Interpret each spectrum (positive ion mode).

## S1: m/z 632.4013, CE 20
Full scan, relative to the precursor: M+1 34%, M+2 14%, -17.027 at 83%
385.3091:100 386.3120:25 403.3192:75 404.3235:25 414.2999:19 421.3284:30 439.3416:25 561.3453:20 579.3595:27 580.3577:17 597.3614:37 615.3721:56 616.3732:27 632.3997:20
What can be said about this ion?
Tentative composition C32H58NO11+. Likely class: Steroids and steroid derivatives. Estimated probability 0.79. tR 360 s.
Annotated peaks: 403.3192 C26H43O3+; 421.3284 C26H45O4+; 439.3416 C26H47O5+; 561.3453 C32H49O8+ (loss of H9NO3); 579.3595 C32H51O9+ (loss of 2 H2O + NH3); 597.3614 C32H53O10+ (loss of H2O + NH3); 615.3721 C32H55O11+ (loss of NH3); 632.3997 C32H58NO11+ (precursor)

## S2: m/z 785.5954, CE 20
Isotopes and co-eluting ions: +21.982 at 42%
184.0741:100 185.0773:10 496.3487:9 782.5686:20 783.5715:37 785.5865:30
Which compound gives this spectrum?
Probably PC 36:3, C44H82NO8P, as [M+H]+. What was isolated is the M+1 isotope of that ion. Estimated probability 0.73. tR 363 s.

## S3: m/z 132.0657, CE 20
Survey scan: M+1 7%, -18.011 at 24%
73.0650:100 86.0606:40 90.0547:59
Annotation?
Ion C5H10NO3+, likely [M+H]+ of C5H9NO3; structure open. Likely class: Carboxylic acids and derivatives. Estimated probability 0.95. tR 363 s.
Candidates for C5H9NO3 [M+H]+, with the chance of each: N-acetylalanine, CC(=O)NC(C)C(=O)O 0.18; 4-hydroxybut-2-enyl carbamate, NC(=O)OCC=CCO 0.06; 4-hydroxyproline, O=C(O)C1CC(O)CN1 0.06; other 0.70
Annotated peaks: 73.0650 C4H9O+ (loss of CHNO2); 86.0606 C4H8NO+ (loss of CH2O2); 90.0547 C3H8NO2+ (loss of C2H2O)

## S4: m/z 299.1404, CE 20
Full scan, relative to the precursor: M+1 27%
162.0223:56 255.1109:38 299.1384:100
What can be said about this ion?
Tentative composition C17H19N2O3+. A better scan would help confirm this. Estimated probability 0.88. tR 364 s.
Annotated peaks: 255.1109 C15H15N2O2+ (loss of C2H4O); 299.1384 C17H19N2O3+ (precursor)

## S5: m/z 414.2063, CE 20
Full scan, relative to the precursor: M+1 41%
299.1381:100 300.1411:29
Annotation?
Tentative composition C22H28N3O5+. Estimated probability 0.72. tR 365 s.
Annotated peaks: 299.1381 C17H19N2O3+

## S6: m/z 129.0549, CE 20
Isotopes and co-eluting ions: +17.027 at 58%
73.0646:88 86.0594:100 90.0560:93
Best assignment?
Tentative composition C6H9O3+. Some main peaks are unassigned, so the spectrum may be mixed. tR 365 s.

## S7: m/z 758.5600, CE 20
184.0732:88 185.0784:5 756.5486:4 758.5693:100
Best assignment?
Probably PC 34:2, C42H80NO8P, as [M+H]+. A better scan would help confirm this. Estimated probability 0.82. tR 367 s.
Annotated peaks: 184.0732 C5H15NO4P+; 758.5693 C42H81NO8P+ (precursor)

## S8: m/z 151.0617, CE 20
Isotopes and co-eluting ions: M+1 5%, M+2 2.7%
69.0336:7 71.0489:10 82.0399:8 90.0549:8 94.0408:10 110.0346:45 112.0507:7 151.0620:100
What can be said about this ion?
Tentative composition C6H7N4O+. Estimated probability 0.61. tR 381 s.
Annotated peaks: 69.0336 C4H5O+ (loss of C2H2N4); 82.0399 C3H4N3+ (loss of C3H3NO); 94.0408 C4H4N3+ (loss of C2H3NO); 110.0346 C4H4N3O+ (loss of C2H3N); 112.0507 C4H6N3O+ (loss of C2HN); 151.0620 C6H7N4O+ (precursor)

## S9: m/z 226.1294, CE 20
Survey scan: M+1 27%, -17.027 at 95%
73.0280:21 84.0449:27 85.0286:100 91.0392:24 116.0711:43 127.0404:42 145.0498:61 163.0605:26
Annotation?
Unknown. tR 387 s.

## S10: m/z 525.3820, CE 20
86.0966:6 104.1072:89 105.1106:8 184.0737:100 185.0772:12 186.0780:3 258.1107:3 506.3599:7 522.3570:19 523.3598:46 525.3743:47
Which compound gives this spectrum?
Low-mass fragments fit 104.1072 C5H14NO+, 86.0966 C5H12N+. tR 387 s.

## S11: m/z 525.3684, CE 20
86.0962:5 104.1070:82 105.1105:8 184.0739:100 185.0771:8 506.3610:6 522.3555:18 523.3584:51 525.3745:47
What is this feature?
Composition C26H55NO7P+; not identified further. Likely class: Glycerophospholipids. What was isolated is the M+1 isotope of that ion. Estimated probability 0.91. tR 390 s.

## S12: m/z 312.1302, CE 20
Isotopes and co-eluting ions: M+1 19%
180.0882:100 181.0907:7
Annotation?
Tentatively N2,N2-Dimethylguanosine, CN(C)c1nc2c(ncn2C2OC(CO)C(O)C2O)c(=O)[nH]1 or a related isomer (C12H17N5O5, [M+H]+). Likely class: Purine nucleosides. Estimated probability 0.52. tR 395 s.
Candidates for C12H17N5O5 [M+H]+, with the chance of each: N2,N2-Dimethylguanosine, CN(C)c1nc2c(ncn2C2OC(CO)C(O)C2O)c(=O)[nH]1 0.28; CCNc1nc2c(=O)[nH]cnc2n1C1OC(CO)C(O)C1O 0.04; other 0.68
Annotated peaks: 180.0882 C7H10N5O+

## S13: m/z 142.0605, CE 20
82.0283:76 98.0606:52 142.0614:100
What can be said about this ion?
Ion C5H8N3O2+, likely [M+H]+ of C5H7N3O2; structure open. A better scan would help confirm this. Estimated probability 0.71. tR 397 s.
Candidates for C5H7N3O2 [M+H]+, with the chance of each: 6-Amino-1-methyluracil, Cn1c(N)cc(=O)[nH]c1=O 0.09; 6-methylimino-1H-pyrimidine-2,5-diol, CN=c1[nH]c(O)ncc1O 0.07; 6-(aminomethyl)-1H-pyrimidine-2,4-dione, NCc1cc(=O)[nH]c(=O)[nH]1 0.03; other 0.81
Annotated peaks: 82.0283 C4H4NO+ (loss of CH4N2O); 142.0614 C5H8N3O2+ (precursor)

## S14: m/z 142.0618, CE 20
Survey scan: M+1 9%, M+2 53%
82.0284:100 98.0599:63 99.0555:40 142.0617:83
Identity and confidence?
Ion C5H8N3O2+, likely [M+H]+ of C5H7N3O2; structure open. Estimated probability 0.76. tR 398 s.
Candidates for C5H7N3O2 [M+H]+, with the chance of each: 6-Amino-1-methyluracil, Cn1c(N)cc(=O)[nH]c1=O 0.12; 6-methylimino-1H-pyrimidine-2,5-diol, CN=c1[nH]c(O)ncc1O 0.08; 6-(aminomethyl)-1H-pyrimidine-2,4-dione, NCc1cc(=O)[nH]c(=O)[nH]1 0.03; other 0.77
Annotated peaks: 82.0284 C4H4NO+ (loss of CH4N2O); 99.0555 C4H7N2O+ (loss of HNCO); 142.0617 C5H8N3O2+ (precursor)

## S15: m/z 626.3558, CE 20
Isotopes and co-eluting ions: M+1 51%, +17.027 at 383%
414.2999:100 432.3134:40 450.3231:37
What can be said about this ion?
Tentatively Glycochenodeoxycholic acid 3-glucuronide, CC(CCC(=O)NCC(=O)O)C1CCC2C3C(O)CC4CC(OC5OC(C(=O)O)C(O)C(O)C5O)CCC4(C)C3CCC12C or a related isomer (C32H51NO11, [M+H]+). Likely class: Steroids and steroid derivatives. Estimated probability 0.52. tR 402 s.
Candidates for C32H51NO11 [M+H]+, with the chance of each: Glycochenodeoxycholic acid 3-glucuronide, CC(CCC(=O)NCC(=O)O)C1CCC2C3C(O)CC4CC(OC5OC(C(=O)O)C(O)C(O)C5O)CCC4(C)C3CCC12C 0.36; CC(CCC(=O)NCC(=O)O)C1CCC2C3CCC4CC(OC5OC(C(=O)O)C(O)C(O)C5O)CCC4(C)C3CC(O)C12C (in silico) 0.05; other 0.59
Annotated peaks: 414.2999 C26H40NO3+; 432.3134 C26H42NO4+; 450.3231 C26H44NO5+

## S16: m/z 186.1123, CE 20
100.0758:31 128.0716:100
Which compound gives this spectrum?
Ion C9H16NO3+, likely [M+H]+ of C9H15NO3; structure open. Likely class: Carboxylic acids and derivatives. Estimated probability 1.00. tR 405 s.
Candidates for C9H15NO3 [M+H]+, with the chance of each: CC(=O)CCN1CCCC1C(=O)O (in silico) 0.18; other 0.82
Annotated peaks: 100.0758 C5H10NO+ (loss of C4H6O2); 128.0716 C6H10NO2+ (loss of C3H6O)

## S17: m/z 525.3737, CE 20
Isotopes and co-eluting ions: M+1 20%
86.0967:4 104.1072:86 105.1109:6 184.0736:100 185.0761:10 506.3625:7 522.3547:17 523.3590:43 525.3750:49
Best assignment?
Composition C26H55NO7P+; not identified further. Likely class: Glycerophospholipids. What was isolated is the M+1 isotope of that ion. Estimated probability 0.98. tR 406 s.

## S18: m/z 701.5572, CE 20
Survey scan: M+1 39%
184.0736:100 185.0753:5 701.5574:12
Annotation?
Probably SM 34:2;O2, C39H77N2O6P, as [M+H]+. Estimated probability 0.82. tR 406 s.
Annotated peaks: 184.0736 C5H15NO4P+; 701.5574 C39H78N2O6P+ (precursor)

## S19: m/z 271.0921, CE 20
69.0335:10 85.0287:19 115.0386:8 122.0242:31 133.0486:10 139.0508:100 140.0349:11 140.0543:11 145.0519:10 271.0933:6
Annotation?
Ion C11H15N2O6+, likely [M+H]+ of C11H14N2O6; structure open. Estimated probability 0.78. tR 410 s.
Candidates for C11H14N2O6 [M+H]+, with the chance of each: 1 Beta-ribofuranosylpyridin-4-one 3-carboxamide, NC(=O)c1cn(C2OC(CO)C(O)C2O)ccc1=O 0.12; other 0.88
Annotated peaks: 69.0335 C4H5O+; 85.0287 C4H5O2+; 115.0386 C5H7O3+; 122.0242 C6H4NO2+; 133.0486 C5H9O4+; 139.0508 C6H7N2O2+; 140.0349 C6H6NO3+; 271.0933 C11H15N2O6+ (precursor)

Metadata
Species: Homo sapiens
Mass spectrometer: Bruker Impact II QqTOF
This injection: material: serum; clinical group: decompensated NAFLD-related cirrhosis; method: HILIC; SeQuant ZIC-pHILIC Column; Bruker Impact II QqTOF; chromatography: HILIC; SeQuant ZIC-pHILIC Column
Study: Cirrhosis-related metabolomics study
